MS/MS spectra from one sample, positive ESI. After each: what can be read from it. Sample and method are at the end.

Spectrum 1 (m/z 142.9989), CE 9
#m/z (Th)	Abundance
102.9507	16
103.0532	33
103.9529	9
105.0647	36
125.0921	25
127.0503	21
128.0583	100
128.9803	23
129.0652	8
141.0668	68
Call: No annotation. RT = 8.1 min

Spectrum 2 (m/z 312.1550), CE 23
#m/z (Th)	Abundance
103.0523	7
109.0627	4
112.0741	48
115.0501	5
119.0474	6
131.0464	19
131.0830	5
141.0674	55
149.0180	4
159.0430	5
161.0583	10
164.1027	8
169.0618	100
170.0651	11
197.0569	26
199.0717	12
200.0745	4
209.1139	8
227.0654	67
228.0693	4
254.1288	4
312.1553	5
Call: Best ion formula, uncertain: C19H22NO3+. This scan alone may not settle the call. Some main peaks are unassigned, so the spectrum may be mixed. RT = 8.1 min

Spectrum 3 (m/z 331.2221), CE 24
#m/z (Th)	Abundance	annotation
101.0581	5	C5H9O2+
106.0847	15
107.0830	14
109.0631	100	C7H9O+
109.1031	9
111.0779	10	C5H12NaO+
121.0974	11
123.0796	19	C8H11O+
131.0856	5
133.0993	10	C10H13+ loss of C9H19NaO3
135.0417	11
135.0770	7	C7H12NaO+ loss of C12H20O2
135.1165	9	C10H15+ loss of C9H17NaO3
137.0927	19	C7H14NaO+ loss of C12H18O2
147.1124	5
159.1136	8
163.1087	7	C9H16NaO+ loss of C10H16O2
169.0981	5
173.0703	4
174.1331	5
177.1246	5
185.1323	5
187.0793	8
187.1462	7	C14H19+ loss of C5H13NaO3
189.1228	6	C11H18NaO+ loss of C8H14O2
193.1913	10
211.1409	6
213.1567	5
267.2055	5
271.1996	7	C17H28NaO+ loss of C2H4O2
272.2043	6
295.1988	8
295.2175	5
312.3174	5
313.2090	13
331.2183	23	C19H32NaO3+ (precursor)
Call: Best ion formula, uncertain: C19H32NaO3+. RT = 8.2 min

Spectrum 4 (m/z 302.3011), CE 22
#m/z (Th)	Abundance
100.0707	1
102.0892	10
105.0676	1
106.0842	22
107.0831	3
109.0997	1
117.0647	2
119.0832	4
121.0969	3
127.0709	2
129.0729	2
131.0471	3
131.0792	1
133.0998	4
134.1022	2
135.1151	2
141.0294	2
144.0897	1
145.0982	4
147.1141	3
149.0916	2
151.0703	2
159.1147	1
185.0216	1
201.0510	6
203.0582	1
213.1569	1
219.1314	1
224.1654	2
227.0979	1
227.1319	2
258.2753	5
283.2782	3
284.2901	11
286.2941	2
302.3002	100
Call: Neutral losses: H2O to 284.2901. RT = 8.2 min

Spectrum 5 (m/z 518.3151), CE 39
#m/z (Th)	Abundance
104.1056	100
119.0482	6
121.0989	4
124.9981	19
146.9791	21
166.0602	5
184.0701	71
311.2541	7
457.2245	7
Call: Low-mass fragments fit 104.1056 C5H14NO+. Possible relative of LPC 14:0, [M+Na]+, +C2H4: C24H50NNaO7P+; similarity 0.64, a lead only. RT = 8.2 min

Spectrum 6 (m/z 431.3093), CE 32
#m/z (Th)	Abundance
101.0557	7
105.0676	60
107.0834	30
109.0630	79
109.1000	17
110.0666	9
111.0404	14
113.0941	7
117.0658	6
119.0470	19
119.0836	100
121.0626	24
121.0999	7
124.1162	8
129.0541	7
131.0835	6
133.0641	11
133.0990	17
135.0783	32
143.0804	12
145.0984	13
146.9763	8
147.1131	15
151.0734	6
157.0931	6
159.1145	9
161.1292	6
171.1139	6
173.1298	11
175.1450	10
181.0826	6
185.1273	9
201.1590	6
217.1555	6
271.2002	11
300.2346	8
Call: Low-mass fragments fit 143.0804 C6H11N2O2+, 129.0541 C6H9O3+, 121.0999 C9H13+, 119.0836 C9H11+, 109.1000 C8H13+. RT = 8.2 min

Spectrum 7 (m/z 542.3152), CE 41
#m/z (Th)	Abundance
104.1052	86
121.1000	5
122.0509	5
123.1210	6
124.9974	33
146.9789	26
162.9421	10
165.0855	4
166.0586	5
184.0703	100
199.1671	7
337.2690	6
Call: Ion formula C26H50NNaO7P+; adduct and structure open. RT = 8.2 min

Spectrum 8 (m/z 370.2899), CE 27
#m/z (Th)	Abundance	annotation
103.0724	15
107.0837	20	C8H11+
109.0965	17
113.0602	9
114.0882	9
119.0450	12
119.0848	10	C9H11+
121.0623	20
121.0987	25
123.1148	9
127.1099	14	C8H15O+
133.0998	13	C10H13+
135.1147	25
139.0716	10	C6H12NaO2+
144.0989	34
145.0994	10
147.1121	12
157.0436	10
159.0756	9
163.1111	19	C11H15O+
165.0867	18
173.1302	13	C13H17+ loss of C6H24NNaO4
175.0109	17
175.1443	10
181.0216	16
185.1306	9
197.0494	9
211.2027	20	C14H27O+ loss of C5H14NNaO3
214.1306	13
235.1708	9
241.1891	13
253.1524	14
268.2606	100	C17H34NO+ loss of C2H7NaO3
293.2170	10
334.2165	25
352.2275	17
Call: Best ion formula, uncertain: C19H41NNaO4+. Another ion of the same compound would help confirm this. RT = 8.3 min

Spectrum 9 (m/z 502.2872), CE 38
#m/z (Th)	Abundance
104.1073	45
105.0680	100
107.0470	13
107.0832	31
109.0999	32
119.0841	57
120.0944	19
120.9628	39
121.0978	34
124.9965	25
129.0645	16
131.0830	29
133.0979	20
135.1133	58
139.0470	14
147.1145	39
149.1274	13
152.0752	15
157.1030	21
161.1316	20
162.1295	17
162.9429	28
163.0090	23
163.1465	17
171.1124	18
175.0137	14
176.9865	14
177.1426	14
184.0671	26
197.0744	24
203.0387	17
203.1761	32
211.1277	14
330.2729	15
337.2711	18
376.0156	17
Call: Low-mass fragments fit 163.1465 C12H19+, 161.1316 C12H17+, 149.1274 C6H17N2O2+, 129.0645 C5H9N2O2+, 119.0841 C9H11+, 109.0999 C8H13+. RT = 8.3 min

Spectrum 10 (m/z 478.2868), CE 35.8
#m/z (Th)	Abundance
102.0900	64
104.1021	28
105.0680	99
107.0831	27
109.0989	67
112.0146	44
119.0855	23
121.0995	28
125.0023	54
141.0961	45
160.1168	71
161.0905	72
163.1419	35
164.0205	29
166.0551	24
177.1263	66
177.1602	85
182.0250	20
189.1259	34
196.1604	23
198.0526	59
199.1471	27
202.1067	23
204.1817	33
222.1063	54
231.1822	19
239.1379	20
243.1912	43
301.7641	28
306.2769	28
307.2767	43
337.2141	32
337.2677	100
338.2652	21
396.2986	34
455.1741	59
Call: Neutral losses: C2H8NO4P to 337.2677. Low-mass fragments fit 163.1419 C7H19N2O2+, 161.0905 C6H13N2O3+, 121.0995 C9H13+, 119.0855 C9H11+. RT = 8.4 min

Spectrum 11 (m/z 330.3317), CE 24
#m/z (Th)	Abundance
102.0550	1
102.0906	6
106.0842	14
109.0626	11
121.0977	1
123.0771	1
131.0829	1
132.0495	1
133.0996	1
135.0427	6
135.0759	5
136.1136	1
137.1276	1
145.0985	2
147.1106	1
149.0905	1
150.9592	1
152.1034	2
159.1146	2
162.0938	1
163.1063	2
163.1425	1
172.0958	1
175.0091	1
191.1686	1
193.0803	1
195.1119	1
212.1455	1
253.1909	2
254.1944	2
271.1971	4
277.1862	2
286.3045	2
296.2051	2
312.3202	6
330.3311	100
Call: Neutral losses: H2O to 312.3202. Low-mass fragments fit 102.0550 C4H8NO2+. RT = 8.4 min

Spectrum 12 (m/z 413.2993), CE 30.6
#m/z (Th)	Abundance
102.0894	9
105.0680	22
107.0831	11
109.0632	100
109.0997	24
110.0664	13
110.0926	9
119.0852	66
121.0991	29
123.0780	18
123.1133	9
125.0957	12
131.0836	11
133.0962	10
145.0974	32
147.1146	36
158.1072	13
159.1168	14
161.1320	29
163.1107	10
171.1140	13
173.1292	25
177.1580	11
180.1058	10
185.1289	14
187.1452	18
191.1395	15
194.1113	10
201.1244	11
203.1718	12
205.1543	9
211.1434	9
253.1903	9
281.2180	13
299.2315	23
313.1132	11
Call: Ion formula C27H41O3+; adduct and structure open. This scan alone may not settle the call. Some main peaks are unassigned, so the spectrum may be mixed. RT = 8.4 min

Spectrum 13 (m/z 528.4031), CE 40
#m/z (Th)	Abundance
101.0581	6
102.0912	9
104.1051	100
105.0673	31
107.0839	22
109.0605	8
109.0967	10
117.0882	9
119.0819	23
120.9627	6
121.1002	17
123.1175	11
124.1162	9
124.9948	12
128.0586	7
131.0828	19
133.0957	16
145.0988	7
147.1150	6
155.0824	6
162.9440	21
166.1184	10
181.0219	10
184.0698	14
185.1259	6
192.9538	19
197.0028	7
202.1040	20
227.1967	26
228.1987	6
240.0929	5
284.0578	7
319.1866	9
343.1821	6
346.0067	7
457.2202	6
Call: Low-mass fragments fit 147.1150 C11H15+, 133.0957 C5H13N2O2+, 121.1002 C9H13+, 107.0839 C8H11+, 102.0912 C5H12NO+. RT = 8.4 min

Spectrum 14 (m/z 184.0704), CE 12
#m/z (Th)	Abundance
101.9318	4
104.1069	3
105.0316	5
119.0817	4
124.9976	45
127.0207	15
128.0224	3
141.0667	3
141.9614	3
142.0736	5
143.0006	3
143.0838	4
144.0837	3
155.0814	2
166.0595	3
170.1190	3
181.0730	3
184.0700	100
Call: Neutral losses: C3H9N to 124.9976. RT = 8.4 min

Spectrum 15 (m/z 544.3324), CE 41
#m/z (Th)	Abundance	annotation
104.1054	61	C5H14NO+
124.9981	23	C2H6O4P+
146.9773	5
166.0601	6
184.0706	100	C9H12O4+•
185.0737	5
Call: Probably LPC 20:4, C28H50NO7P, as [M+H]+. RT = 8.4 min

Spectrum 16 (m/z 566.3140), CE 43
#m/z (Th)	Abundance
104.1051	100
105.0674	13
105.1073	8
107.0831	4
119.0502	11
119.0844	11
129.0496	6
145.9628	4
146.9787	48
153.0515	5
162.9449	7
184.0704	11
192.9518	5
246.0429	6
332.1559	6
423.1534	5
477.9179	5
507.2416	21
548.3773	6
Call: Best ion formula, uncertain: C28H50NNaO7P+. Another ion of the same compound would help confirm this. RT = 8.4 min

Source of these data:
Organism: Homo sapiens
MS platform: Agilent 6550 QTOF
Clinical group: unexplained infertility
Method: RPLC positive mode
Material: follicular fluid
Sample: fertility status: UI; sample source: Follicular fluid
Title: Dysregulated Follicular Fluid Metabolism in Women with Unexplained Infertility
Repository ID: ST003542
